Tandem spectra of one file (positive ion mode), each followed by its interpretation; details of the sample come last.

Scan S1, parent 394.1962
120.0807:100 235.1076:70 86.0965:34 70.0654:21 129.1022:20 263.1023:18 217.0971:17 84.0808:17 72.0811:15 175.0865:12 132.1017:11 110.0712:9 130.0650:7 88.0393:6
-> Ion C19H28N3O6+, likely [M+H]+ of C19H27N3O6; structure open. Class: Polypeptides. Elutes at 3.0 min.
Possible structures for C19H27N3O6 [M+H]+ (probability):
Asp-Phe-Ile, CCC(C)C(NC(=O)C(Cc1ccccc1)NC(=O)C(N)CC(=O)O)C(=O)O 17%
Asp-Ile-Phe, CCC(C)C(NC(=O)C(N)CC(=O)O)C(=O)NC(Cc1ccccc1)C(=O)O 4%
other 79%
Peak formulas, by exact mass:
70.0654 C4H8N+
72.0811 C4H10N+
84.0808 C5H10N+
86.0965 C5H12N+
88.0393 C3H6NO2+
110.0712 C5H8N3+
120.0807 C8H10N+
129.1022 C6H13N2O+
130.0650 C9H8N+
132.1017 C6H14NO2+
175.0865 C10H11N2O+
217.0971 C12H13N2O2+
235.1076 C12H15N2O3+
263.1023 C13H15N2O4+

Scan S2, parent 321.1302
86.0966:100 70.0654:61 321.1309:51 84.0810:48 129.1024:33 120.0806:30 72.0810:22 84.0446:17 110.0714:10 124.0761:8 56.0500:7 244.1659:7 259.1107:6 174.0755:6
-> By mass alone: 129.1024 C6H13N2O+, 124.0761 C7H10NO+, 120.0806 C8H10N+, 110.0714 C5H8N3+, 86.0966 C5H12N+, 84.0810 C5H10N+, 84.0446 C4H6NO+, 72.0810 C4H10N+, 70.0654 C4H8N+, 56.0500 C3H6N+. Possible markers: 120.0806 (phenylalanine immonium), 86.0966 (leucine or isoleucine immonium), 84.0810 (lysine or pipecolate immonium). Formula candidates: C13H17N6O4+ (87% of fragment height); C13H25N2O3S2+ (83% of fragment height). Elutes at 3.1 min.

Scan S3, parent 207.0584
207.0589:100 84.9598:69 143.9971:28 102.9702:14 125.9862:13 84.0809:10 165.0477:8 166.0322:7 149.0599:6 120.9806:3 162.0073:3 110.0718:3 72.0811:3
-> Reads as calcium adduct ion (CaC6H16N2OCl+). Elutes at 3.1 min.

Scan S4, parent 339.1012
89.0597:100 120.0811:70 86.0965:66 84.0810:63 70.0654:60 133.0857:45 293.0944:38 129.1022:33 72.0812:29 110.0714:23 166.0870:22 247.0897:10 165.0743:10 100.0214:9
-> Ion C15H19N2O5S+, likely [M+H]+ of C15H18N2O5S; structure open. Class: Carboxylic acids and derivatives. This scan alone may not settle the call. Elutes at 3.1 min.
Possible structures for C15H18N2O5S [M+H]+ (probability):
CC1(C(=O)O)NC(C(=O)NC(Cc2ccccc2)C(=O)O)CS1 (in silico) 16%
CC1(C(=O)NC(Cc2ccccc2)C(=O)O)NC(C(=O)O)CS1 (in silico) 3%
other 81%
Peak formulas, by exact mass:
70.0654 C4H8N+
72.0812 C4H10N+
84.0810 C5H10N+
86.0965 C5H12N+
89.0597 C4H9O2+
100.0214 C4H6NS+
120.0811 C8H10N+
129.1022 C6H13N2O+
133.0857 C6H13O3+
166.0870 C9H12NO2+
247.0897 C13H15N2OS+ loss of C2H4O4
293.0944 C14H17N2O3S+ loss of CH2O2

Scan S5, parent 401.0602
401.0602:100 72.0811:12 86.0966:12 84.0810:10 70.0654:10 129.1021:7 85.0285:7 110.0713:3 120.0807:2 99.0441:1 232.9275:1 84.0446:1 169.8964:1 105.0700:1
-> By mass alone: 129.1021 C6H13N2O+, 120.0807 C8H10N+, 110.0713 C5H8N3+, 105.0700 C8H9+, 99.0441 C5H7O2+, 86.0966 C5H12N+, 85.0285 C4H5O2+, 84.0810 C5H10N+, 84.0446 C4H6NO+, 72.0811 C4H10N+, 70.0654 C4H8N+. Possible markers: 120.0807 (phenylalanine immonium), 110.0713 (histidine immonium), 86.0966 (leucine or isoleucine immonium). Elutes at 3.5 min.

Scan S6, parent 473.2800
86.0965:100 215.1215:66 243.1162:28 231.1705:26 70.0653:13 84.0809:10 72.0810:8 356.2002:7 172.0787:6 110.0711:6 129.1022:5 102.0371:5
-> By mass alone: 129.1022 C6H13N2O+, 110.0711 C5H8N3+, 86.0965 C5H12N+, 84.0809 C5H10N+, 72.0810 C4H10N+, 70.0653 C4H8N+. Possible markers: 86.0965 (leucine or isoleucine immonium). Elutes at 3.9 min.

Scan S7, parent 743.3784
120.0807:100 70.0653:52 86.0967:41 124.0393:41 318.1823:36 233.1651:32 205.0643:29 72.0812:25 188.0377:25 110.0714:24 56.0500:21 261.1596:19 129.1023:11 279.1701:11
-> By mass alone: 129.1023 C6H13N2O+, 124.0393 C6H6NO2+, 120.0807 C8H10N+, 110.0714 C5H8N3+, 86.0967 C5H12N+, 72.0812 C4H10N+, 70.0653 C4H8N+, 56.0500 C3H6N+. Possible markers: 120.0807 (phenylalanine immonium), 110.0714 (histidine immonium), 86.0967 (leucine or isoleucine immonium). Elutes at 3.9 min.

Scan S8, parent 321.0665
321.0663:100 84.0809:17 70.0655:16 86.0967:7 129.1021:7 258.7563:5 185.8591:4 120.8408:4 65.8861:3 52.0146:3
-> Ion formula C16H14N2NaO2S+; adduct and structure open. Another ion of the same compound would help confirm this. Elutes at 4.0 min.

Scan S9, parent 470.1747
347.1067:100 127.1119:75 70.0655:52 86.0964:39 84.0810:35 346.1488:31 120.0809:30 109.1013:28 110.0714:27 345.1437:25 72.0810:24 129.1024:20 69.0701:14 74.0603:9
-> By mass alone: 129.1024 C6H13N2O+, 127.1119 C8H15O+, 120.0809 C8H10N+, 110.0714 C5H8N3+, 109.1013 C8H13+, 86.0964 C5H12N+, 84.0810 C5H10N+, 74.0603 C3H8NO+, 72.0810 C4H10N+, 70.0655 C4H8N+, 69.0701 C5H9+. Possible markers: 120.0809 (phenylalanine immonium), 110.0714 (histidine immonium), 86.0964 (leucine or isoleucine immonium). Formula candidates: C24H28N3O5S+ (98% of fragment height). Elutes at 4.0 min.

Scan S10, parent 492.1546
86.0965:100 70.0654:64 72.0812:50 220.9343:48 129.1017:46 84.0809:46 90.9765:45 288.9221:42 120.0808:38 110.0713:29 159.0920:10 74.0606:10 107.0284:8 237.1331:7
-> By mass alone: 159.0920 C10H11N2+, 120.0808 C8H10N+, 110.0713 C5H8N3+, 86.0965 C5H12N+, 84.0809 C5H10N+, 74.0606 C3H8NO+, 72.0812 C4H10N+, 70.0654 C4H8N+. Possible markers: 120.0808 (phenylalanine immonium), 110.0713 (histidine immonium), 86.0965 (leucine or isoleucine immonium). Elutes at 4.0 min.

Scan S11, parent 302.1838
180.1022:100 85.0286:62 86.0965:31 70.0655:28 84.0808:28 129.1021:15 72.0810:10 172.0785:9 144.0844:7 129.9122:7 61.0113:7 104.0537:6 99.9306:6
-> By mass alone: 129.1021 C6H13N2O+, 86.0965 C5H12N+, 85.0286 C4H5O2+, 84.0808 C5H10N+, 72.0810 C4H10N+, 70.0655 C4H8N+. Possible markers: 86.0965 (leucine or isoleucine immonium), 84.0808 (lysine or pipecolate immonium), 70.0655 (proline immonium). Elutes at 4.2 min.

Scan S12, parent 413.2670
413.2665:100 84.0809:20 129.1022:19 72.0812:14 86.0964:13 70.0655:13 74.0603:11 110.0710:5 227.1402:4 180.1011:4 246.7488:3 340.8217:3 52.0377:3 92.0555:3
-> By mass alone: 129.1022 C6H13N2O+, 110.0710 C5H8N3+, 86.0964 C5H12N+, 84.0809 C5H10N+, 74.0603 C3H8NO+, 72.0812 C4H10N+, 70.0655 C4H8N+. Possible markers: 110.0710 (histidine immonium), 86.0964 (leucine or isoleucine immonium), 84.0809 (lysine or pipecolate immonium). Elutes at 4.4 min.

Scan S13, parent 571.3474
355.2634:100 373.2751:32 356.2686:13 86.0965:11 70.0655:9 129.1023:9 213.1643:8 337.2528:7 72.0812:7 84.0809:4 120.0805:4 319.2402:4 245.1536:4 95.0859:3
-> By mass alone: 129.1023 C6H13N2O+, 86.0965 C5H12N+, 72.0812 C4H10N+, 70.0655 C4H8N+. Elutes at 4.5 min.

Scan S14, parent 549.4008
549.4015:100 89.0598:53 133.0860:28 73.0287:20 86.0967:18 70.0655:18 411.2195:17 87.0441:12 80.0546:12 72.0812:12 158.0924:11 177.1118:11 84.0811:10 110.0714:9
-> By mass alone: 158.0924 C6H12N3O2+, 133.0860 C6H13O3+, 110.0714 C5H8N3+, 89.0598 C4H9O2+, 87.0441 C4H7O2+, 86.0967 C5H12N+, 84.0811 C5H10N+, 73.0287 C3H5O2+, 72.0812 C4H10N+, 70.0655 C4H8N+. Possible markers: 133.0860 (polyethylene glycol unit), 110.0714 (histidine immonium), 89.0598 (polyethylene glycol unit). Elutes at 4.6 min.

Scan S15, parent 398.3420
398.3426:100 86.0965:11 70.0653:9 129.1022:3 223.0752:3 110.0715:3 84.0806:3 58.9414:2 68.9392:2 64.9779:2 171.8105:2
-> By mass alone: 129.1022 C6H13N2O+, 110.0715 C5H8N3+, 86.0965 C5H12N+, 84.0806 C5H10N+, 70.0653 C4H8N+. Possible markers: 110.0715 (histidine immonium), 86.0965 (leucine or isoleucine immonium), 84.0806 (lysine or pipecolate immonium). Elutes at 4.6 min.

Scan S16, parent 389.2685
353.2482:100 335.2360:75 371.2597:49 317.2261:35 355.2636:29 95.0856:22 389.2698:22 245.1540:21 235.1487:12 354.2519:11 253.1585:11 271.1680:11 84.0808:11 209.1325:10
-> Precursor loses 2 H2O to 353.2482, 3 H2O to 335.2360. By mass alone: 95.0856 C7H11+, 84.0808 C5H10N+. Elutes at 4.6 min.

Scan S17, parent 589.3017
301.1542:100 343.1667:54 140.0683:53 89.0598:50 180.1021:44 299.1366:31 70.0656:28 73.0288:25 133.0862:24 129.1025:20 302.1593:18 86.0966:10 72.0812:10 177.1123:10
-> Ion formula probably C33H41N4O6+. The call may need more than this one scan. Elutes at 4.7 min.
Possible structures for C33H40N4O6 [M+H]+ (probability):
C=CC1=C(C)C(CC2=NC(=Cc3[nH]c(CC4NC(=O)C(C)=C4CC)c(C)c3CCC(=O)O)C(CCC(=O)O)=C2C)NC1=O 18%
other 82%
Peak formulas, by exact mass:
70.0656 C4H8N+
72.0812 C4H10N+
73.0288 C3H5O2+
86.0966 C5H12N+
129.1025 C6H13N2O+
140.0683 C5H8N4O+•
180.1021 C10H14NO2+
299.1366 C14H21NO6+•
301.1542 C17H21N2O3+
343.1667 C19H23N2O4+

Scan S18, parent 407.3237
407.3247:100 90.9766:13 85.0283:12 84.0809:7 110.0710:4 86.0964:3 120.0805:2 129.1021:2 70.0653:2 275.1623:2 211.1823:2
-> Ion C22H44N2NaO3+, likely [M+Na]+ of C22H44N2O3; structure open. Another ion of the same compound would help confirm this. Elutes at 4.9 min.
Peak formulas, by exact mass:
70.0653 C4H8N+
84.0809 C5H10N+
85.0283 C4H5O2+
86.0964 C5H12N+
120.0805 C8H10N+
129.1021 C6H13N2O+
407.3247 precursor

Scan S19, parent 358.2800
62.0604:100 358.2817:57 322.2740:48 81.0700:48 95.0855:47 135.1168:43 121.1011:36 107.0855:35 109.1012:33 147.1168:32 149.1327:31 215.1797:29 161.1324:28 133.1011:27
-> By mass alone: 149.1327 C11H17+, 147.1168 C11H15+, 135.1168 C10H15+, 133.1011 C10H13+, 121.1011 C9H13+, 109.1012 C8H13+, 107.0855 C8H11+, 95.0855 C7H11+, 81.0700 C6H9+, 62.0604 C2H8NO+. Elutes at 4.9 min.

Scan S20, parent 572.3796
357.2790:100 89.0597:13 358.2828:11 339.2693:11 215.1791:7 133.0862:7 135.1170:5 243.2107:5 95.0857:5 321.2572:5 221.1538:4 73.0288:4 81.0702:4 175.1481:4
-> Ion formula C30H54NO9+; adduct and structure open. Much of the strong signal is not assigned to this ion. Elutes at 5.0 min.

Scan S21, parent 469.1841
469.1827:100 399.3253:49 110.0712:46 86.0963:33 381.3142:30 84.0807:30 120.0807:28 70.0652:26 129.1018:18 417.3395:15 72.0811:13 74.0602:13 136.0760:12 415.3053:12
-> By mass alone: 136.0760 C8H10NO+, 120.0807 C8H10N+, 110.0712 C5H8N3+, 86.0963 C5H12N+, 84.0807 C5H10N+, 74.0602 C3H8NO+, 72.0811 C4H10N+, 70.0652 C4H8N+. Possible markers: 136.0760 (tyrosine immonium), 120.0807 (phenylalanine immonium), 110.0712 (histidine immonium). Elutes at 5.0 min.

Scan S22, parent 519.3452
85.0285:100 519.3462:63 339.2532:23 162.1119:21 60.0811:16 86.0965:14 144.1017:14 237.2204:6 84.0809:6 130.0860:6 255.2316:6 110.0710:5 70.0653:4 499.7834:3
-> By mass alone: 144.1017 C7H14NO2+, 130.0860 C6H12NO2+, 110.0710 C5H8N3+, 86.0965 C5H12N+, 85.0285 C4H5O2+, 84.0809 C5H10N+, 60.0811 C3H10N+. Possible markers: 85.0285 (the acylcarnitine marker). Elutes at 5.1 min.

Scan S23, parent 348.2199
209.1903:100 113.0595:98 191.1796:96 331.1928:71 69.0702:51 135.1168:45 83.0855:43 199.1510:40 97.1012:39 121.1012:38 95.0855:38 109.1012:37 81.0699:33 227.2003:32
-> Ion formula probably C17H34NO4S+. Elutes at 5.2 min.
Peak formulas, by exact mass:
69.0702 C5H9+
81.0699 C6H9+
83.0855 C6H11+
95.0855 C7H11+
97.1012 C7H13+
109.1012 C8H13+
113.0595 C6H9O2+
121.1012 C9H13+
135.1168 C10H15+
191.1796 C14H23+
199.1510 C12H23S+
209.1903 C14H25O+
227.2003 C14H27O2+
331.1928 C17H31O4S+ loss of NH3

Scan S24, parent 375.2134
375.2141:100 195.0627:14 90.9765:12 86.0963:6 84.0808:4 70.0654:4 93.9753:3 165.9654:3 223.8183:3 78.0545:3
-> By mass alone: 86.0963 C5H12N+, 84.0808 C5H10N+, 78.0545 C2H8NO2+, 70.0654 C4H8N+. Possible markers: 86.0963 (leucine or isoleucine immonium), 84.0808 (lysine or pipecolate immonium), 70.0654 (proline immonium). Elutes at 5.2 min.

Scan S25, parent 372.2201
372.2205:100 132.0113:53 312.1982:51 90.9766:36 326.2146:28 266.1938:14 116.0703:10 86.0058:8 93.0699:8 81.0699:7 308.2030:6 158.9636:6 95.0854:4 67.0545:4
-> Ion formula probably C19H34NO4S+. Elutes at 5.3 min.
Peak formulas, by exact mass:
67.0545 C5H7+
81.0699 C6H9+
86.0058 C3H4NS+
93.0699 C7H9+
95.0854 C7H11+
116.0703 C5H10NO2+
132.0113 C4H6NO2S+
266.1938 C16H28NS+
312.1982 C17H30NO2S+ loss of C2H4O2
326.2146 C18H32NO2S+ loss of CH2O2
372.2205 precursor

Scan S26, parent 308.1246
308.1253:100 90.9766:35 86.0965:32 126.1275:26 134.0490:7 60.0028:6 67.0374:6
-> Ion formula C17H19NNaO3+; adduct and structure open. Another ion of the same compound would help confirm this. Elutes at 5.3 min.

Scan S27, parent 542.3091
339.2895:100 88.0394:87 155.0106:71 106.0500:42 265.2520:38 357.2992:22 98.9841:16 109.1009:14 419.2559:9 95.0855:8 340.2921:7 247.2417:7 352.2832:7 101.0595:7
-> A weak lead: LPS 18:0;O, C24H48NO10P, [M+H]+. Elutes at 5.3 min.
Peak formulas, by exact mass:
88.0394 C3H6NO2+
95.0855 C7H11+
98.9841 H4O4P+
101.0595 C5H9O2+
106.0500 C3H8NO3+
109.1009 C8H13+
155.0106 C3H8O5P+
247.2417 C18H31+
265.2520 C18H33O+
339.2895 C21H39O3+
352.2832 C21H38NO3+
357.2992 C21H41O4+
419.2559 C21H40O6P+

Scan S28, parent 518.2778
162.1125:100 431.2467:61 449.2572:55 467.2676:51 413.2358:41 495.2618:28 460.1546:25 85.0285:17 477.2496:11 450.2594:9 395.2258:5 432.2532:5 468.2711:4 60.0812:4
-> By mass alone: 162.1125 C7H16NO3+, 85.0285 C4H5O2+. Possible markers: 85.0285 (the acylcarnitine marker). Elutes at 5.4 min.

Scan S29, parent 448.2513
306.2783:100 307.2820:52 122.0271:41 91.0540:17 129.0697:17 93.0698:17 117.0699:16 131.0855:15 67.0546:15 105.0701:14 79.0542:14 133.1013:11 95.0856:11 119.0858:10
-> By mass alone: 133.1013 C10H13+, 131.0855 C10H11+, 129.0697 C10H9+, 119.0858 C9H11+, 117.0699 C9H9+, 105.0701 C8H9+, 95.0856 C7H11+, 93.0698 C7H9+, 91.0540 C7H7+, 79.0542 C6H7+, 67.0546 C5H7+. Possible markers: 91.0540 (benzyl or tropylium). Elutes at 5.6 min.

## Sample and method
Organism: Homo sapiens
Acquired on: Q Exactive
Preparation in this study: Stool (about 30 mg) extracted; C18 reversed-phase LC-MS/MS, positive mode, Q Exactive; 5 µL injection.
Sample metadata: method: C18 reversed-phase, positive mode, Q Exactive; clinical group: inflammatory bowel disease; material: feces
Study: SEED - Hyperbaric
